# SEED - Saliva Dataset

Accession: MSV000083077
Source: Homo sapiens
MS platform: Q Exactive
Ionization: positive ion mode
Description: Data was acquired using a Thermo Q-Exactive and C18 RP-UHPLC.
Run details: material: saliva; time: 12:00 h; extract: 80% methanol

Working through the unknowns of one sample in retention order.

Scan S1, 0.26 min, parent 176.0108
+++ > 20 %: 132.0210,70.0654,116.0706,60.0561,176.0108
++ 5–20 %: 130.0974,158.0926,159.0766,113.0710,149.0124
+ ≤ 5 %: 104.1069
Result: Tentative composition C7H7KNO2+. Another ion of the same compound would help confirm this.

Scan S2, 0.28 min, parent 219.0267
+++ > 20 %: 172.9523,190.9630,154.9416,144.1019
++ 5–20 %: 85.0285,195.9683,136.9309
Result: By mass alone: 85.0285 C4H5O2+.

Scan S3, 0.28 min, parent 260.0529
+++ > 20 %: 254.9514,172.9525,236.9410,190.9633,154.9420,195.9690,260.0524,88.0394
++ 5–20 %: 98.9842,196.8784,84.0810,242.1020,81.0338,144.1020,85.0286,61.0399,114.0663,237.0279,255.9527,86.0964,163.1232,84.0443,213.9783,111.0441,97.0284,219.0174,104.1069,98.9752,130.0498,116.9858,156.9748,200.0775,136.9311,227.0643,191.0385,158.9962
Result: The ion is C6H15NO8P+. A better scan would help confirm this. Some main peaks are unassigned, so the spectrum may be mixed.

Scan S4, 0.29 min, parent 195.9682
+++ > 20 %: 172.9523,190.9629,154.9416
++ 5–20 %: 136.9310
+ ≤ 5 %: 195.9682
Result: Likely inorganic or metal-containing ion. (p = 0.80)

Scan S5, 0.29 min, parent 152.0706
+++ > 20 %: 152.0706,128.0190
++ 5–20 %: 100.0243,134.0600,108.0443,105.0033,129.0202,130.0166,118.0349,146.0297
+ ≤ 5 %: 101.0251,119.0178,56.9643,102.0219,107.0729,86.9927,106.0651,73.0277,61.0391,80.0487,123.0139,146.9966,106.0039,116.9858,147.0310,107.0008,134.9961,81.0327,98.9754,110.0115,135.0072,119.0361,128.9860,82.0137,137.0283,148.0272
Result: C8H10NO2+; most likely C8H9NO2 as [M+H]+. No structure assigned.

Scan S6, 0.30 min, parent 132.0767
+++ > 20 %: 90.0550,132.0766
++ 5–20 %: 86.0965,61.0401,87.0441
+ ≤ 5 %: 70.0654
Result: Likely Creatine, CN(CC(=O)O)C(=N)N (C4H9N3O2, [M+H]+). Likely class: Carboxylic acids and derivatives. (p = 0.87).
Peaks: 132.0766 C4H10N3O2+ (precursor); 90.0550 C3H8NO2+ (CH2N2 lost)
Structure candidates for C4H9N3O2 [M+H]+, most likely first: Creatine, CN(CC(=O)O)C(=N)N 87%; none of these 13%

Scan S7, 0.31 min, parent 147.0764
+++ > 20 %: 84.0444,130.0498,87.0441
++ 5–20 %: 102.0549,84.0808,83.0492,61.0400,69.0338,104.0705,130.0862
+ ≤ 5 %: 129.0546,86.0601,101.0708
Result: Likely Glutamine, NC(=O)CCC(N)C(=O)O (C5H10N2O3, [M+H]+). Likely class: Carboxylic acids and derivatives. (p = 0.86).
Peaks: 130.0498 C5H8NO3+ (NH3 lost); 104.0705 C4H10NO2+ (HNCO lost); 102.0549 C4H8NO2+ (CH3NO lost); 101.0708 C4H9N2O+ (CH2O2 lost); 87.0441 C4H7O2+ (CH4N2O lost); 86.0601 C4H8NO+ (CH3NO2 lost); 84.0444 C4H6NO+ (CH5NO2 lost); 69.0338 C4H5O+ (CH6N2O2 lost)
Structure candidates for C5H10N2O3 [M+H]+, most likely first: Glutamine, NC(=O)CCC(N)C(=O)O 86%; none of these 14%

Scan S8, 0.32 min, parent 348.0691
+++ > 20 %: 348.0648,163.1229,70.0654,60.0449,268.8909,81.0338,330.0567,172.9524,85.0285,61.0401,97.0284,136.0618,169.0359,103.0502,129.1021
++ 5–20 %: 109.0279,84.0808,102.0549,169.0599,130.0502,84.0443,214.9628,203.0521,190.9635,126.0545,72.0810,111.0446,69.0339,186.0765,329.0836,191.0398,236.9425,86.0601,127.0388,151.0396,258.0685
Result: By mass alone: 136.0618 C5H6N5+, 130.0502 C5H8NO3+, 129.1021 C6H13N2O+, 127.0388 C6H7O3+, 111.0446 C6H7O2+, 103.0502 C3H7N2O2+, 102.0549 C4H8NO2+, 97.0284 C5H5O2+, 86.0601 C4H8NO+, 85.0285 C4H5O2+, 84.0808 C5H10N+, 84.0443 C4H6NO+, 81.0338 C5H5O+, 72.0810 C4H10N+, 70.0654 C4H8N+, 69.0339 C4H5O+, 60.0449 C2H6NO+. Formula candidates: C10H15N5O7P+, score 0.17.

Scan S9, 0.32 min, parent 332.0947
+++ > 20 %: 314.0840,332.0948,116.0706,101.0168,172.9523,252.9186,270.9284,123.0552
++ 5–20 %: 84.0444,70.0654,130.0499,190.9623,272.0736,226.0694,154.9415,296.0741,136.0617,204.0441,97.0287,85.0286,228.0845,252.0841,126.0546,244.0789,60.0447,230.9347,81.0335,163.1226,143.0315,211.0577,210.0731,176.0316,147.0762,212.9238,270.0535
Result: [M+Na]+ of C11H19NO9; probably N-acetylneuraminate, CC(=O)NC1C(O)CC(O)(C(=O)O)OC1C(O)C(O)CO or a near isomer. (p = 0.71).
Peaks: 332.0948 C11H19NNaO9+ (precursor); 314.0840 C11H17NNaO8+ (H2O lost); 272.0736 C9H15NNaO7+ (C2H4O2 lost); 252.0841 C10H15NNaO5+ (CH4O4 lost); 244.0789 C8H15NNaO6+ (C3H4O3 lost); 228.0845 C8H15NNaO5+; 226.0694 C8H13NNaO5+; 211.0577 C8H12NaO5+; 210.0731 C8H13NNaO4+; 143.0315 C4H8NaO4+; 130.0499 C5H8NO3+; 126.0546 C6H8NO2+; 116.0706 C5H10NO2+; 97.0287 C5H5O2+; 85.0286 C4H5O2+; 84.0444 C4H6NO+; 81.0335 C5H5O+; 70.0654 C4H8N+; 60.0447 C2H6NO+
Structure candidates for C11H19NO9 [M+Na]+, most likely first: N-acetylneuraminate, CC(=O)NC1C(O)CC(O)(C(=O)O)OC1C(O)C(O)CO 23%; CC(=O)N(O)C1C(O)CC(O)(C(=O)O)OC1CC(O)CO 8%; CC(=O)NC1C(O)CC(O)(C(=O)O)OC(C(O)CO)C1O 8%; CC(=O)NC(O)(CC(=O)C(=O)O)CC(O)C(O)C(O)CO 5%; CC(=O)NC1C(O)CC(O)(C(=O)O)OC(CO)C(O)C1O 4%; none of these 52%

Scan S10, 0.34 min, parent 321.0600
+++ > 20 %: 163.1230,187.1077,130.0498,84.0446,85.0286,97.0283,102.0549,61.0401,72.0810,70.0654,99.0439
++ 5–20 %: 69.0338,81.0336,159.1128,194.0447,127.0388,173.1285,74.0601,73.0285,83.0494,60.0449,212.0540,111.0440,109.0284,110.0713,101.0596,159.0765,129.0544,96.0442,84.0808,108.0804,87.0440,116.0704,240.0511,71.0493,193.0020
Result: By mass alone: 159.0765 C6H11N2O3+, 130.0498 C5H8NO3+, 127.0388 C6H7O3+, 116.0704 C5H10NO2+, 111.0440 C6H7O2+, 110.0713 C5H8N3+, 109.0284 C6H5O2+, 108.0804 C7H10N+, 102.0549 C4H8NO2+, 101.0596 C5H9O2+, 99.0439 C5H7O2+, 97.0283 C5H5O2+, 96.0442 C5H6NO+, 87.0440 C4H7O2+, 85.0286 C4H5O2+, 84.0808 C5H10N+, 84.0446 C4H6NO+, 83.0494 C5H7O+, 81.0336 C5H5O+, 74.0601 C3H8NO+, 73.0285 C3H5O2+, 72.0810 C4H10N+, 71.0493 C4H7O+, 70.0654 C4H8N+, 69.0338 C4H5O+, 60.0449 C2H6NO+.

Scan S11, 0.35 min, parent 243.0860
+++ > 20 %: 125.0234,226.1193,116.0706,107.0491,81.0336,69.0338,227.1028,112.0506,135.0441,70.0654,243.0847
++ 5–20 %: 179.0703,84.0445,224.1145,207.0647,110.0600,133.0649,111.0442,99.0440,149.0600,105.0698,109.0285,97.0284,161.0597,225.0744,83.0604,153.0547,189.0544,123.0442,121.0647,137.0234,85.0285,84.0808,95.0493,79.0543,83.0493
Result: Precursor loses 2 H2O to 207.0647, CH2O2 + H2O to 179.0703, C5H8O4 to 111.0442, C6H10O5 to 81.0336. By mass alone: 153.0547 C8H9O3+, 125.0234 C6H5O3+, 123.0442 C7H7O2+, 121.0647 C8H9O+, 112.0506 C4H6N3O+, 111.0442 C6H7O2+, 110.0600 C6H8NO+, 109.0285 C6H5O2+, 107.0491 C7H7O+, 105.0698 C8H9+, 99.0440 C5H7O2+, 97.0284 C5H5O2+, 95.0493 C6H7O+, 85.0285 C4H5O2+, 84.0808 C5H10N+, 84.0445 C4H6NO+, 83.0604 C4H7N2+, 83.0493 C5H7O+, 81.0336 C5H5O+, 79.0543 C6H7+, 70.0654 C4H8N+, 69.0338 C4H5O+.

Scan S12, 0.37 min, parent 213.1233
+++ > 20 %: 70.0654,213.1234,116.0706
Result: [M+H]+ of C10H16N2O3; probably Pro-Pro, O=C(O)C1CCCN1C(=O)C1CCCN1 or a near isomer. Likely class: Carboxylic acids and derivatives. (p = 0.74).
Peaks: 213.1234 C10H17N2O3+ (precursor); 116.0706 C5H10NO2+ (C5H7NO lost); 70.0654 C4H8N+
Structure candidates for C10H16N2O3 [M+H]+, most likely first: Pro-Pro, O=C(O)C1CCCN1C(=O)C1CCCN1 74%; none of these 26%

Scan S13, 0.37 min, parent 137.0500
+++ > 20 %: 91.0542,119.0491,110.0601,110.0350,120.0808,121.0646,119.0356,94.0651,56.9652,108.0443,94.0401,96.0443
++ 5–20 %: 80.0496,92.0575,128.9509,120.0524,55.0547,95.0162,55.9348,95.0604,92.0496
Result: By mass alone: 55.0547 C4H7+.

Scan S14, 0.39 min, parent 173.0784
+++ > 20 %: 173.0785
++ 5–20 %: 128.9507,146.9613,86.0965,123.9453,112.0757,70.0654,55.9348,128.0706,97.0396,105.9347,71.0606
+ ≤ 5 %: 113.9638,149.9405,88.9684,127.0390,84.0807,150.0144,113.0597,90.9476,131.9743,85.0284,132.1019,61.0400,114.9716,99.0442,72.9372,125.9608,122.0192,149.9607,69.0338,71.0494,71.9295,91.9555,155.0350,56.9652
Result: Likely inorganic or metal-containing ion. A better scan would help confirm this. (p = 0.78)

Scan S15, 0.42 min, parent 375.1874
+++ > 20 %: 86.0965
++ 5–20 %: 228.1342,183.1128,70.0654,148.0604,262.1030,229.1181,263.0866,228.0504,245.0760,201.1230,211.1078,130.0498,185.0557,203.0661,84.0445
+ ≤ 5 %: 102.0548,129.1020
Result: C15H27N4O7+; most likely C15H26N4O7 as [M+H]+. No structure assigned. Likely class: Polypeptides. (p = 0.99).
Peaks: 263.0866 C9H15N2O7+; 262.1030 C9H16N3O6+; 245.0760 C9H13N2O6+; 229.1181 C10H17N2O4+; 228.1342 C10H18N3O3+; 228.0504 C9H10NO6+; 211.1078 C10H15N2O3+; 203.0661 C7H11N2O5+; 201.1230 C9H17N2O3+; 185.0557 C7H9N2O4+; 183.1128 C9H15N2O2+; 148.0604 C5H10NO4+; 130.0498 C5H8NO3+; 129.1020 C6H13N2O+; 102.0548 C4H8NO2+; 86.0965 C5H12N+; 84.0445 C4H6NO+; 70.0654 C4H8N+
Structure candidates for C15H26N4O7 [M+H]+, most likely first: Leu-Asn-Glu, CC(C)CC(N)C(=O)NC(CC(N)=O)C(=O)NC(CCC(=O)O)C(=O)O 27%; Ile-Asn-Glu, CCC(C)C(N)C(=O)NC(CC(N)=O)C(=O)NC(CCC(=O)O)C(=O)O 6%; none of these 67%

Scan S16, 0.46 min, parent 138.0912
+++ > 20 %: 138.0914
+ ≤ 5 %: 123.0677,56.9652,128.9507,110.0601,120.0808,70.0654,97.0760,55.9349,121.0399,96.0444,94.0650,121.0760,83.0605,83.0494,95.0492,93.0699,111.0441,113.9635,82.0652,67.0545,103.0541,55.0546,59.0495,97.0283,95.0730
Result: C8H12NO+; most likely C8H11NO as [M+H]+. No structure assigned. (p = 0.90).
Peaks: 138.0914 C8H12NO+ (precursor); 123.0677 C7H9NO+•; 120.0808 C8H10N+ (H2O lost); 110.0601 C6H8NO+ (C2H4 lost); 103.0541 C8H7+ (H2O + NH3 lost); 96.0444 C5H6NO+ (C3H6 lost); 95.0492 C6H7O+ (C2H5N lost); 94.0650 C6H8N+ (C2H4O lost); 93.0699 C7H9+ (CH3NO lost); 83.0494 C5H7O+ (C3H5N lost); 82.0652 C5H8N+ (C3H4O lost); 70.0654 C4H8N+ (C4H4O lost); 67.0545 C5H7+ (C3H5NO lost); 59.0495 C3H7O+ (C5H5N lost); 55.0546 C4H7+ (C4H5NO lost)
Structure candidates for C8H11NO [M+H]+, most likely first: 2-Ethyl-3-hydroxy-6-methylpyridine, CCc1nc(C)ccc1O 26%; 4-Amino-2,3-dimethylphenol, Cc1c(N)ccc(O)c1C 7%; 5,6-diethyl-1-oxa-2-azacyclohexa-2,3,5-triene, CCC1=C(CC)ON=C=C1 7%; none of these 60%
